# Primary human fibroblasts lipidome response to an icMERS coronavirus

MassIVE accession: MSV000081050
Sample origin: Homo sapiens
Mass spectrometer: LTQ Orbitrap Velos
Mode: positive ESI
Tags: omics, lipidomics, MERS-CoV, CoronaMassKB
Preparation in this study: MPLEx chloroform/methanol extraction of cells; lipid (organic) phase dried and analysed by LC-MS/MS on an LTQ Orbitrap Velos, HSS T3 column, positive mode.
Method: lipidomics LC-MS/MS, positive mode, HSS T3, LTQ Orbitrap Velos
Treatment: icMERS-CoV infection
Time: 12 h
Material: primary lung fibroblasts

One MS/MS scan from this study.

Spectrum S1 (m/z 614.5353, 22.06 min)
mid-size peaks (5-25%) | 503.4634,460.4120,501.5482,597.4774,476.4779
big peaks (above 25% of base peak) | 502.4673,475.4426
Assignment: Tentative composition C36H72NO6+. A better scan would help confirm this. Much of the strong signal is not assigned to this ion.
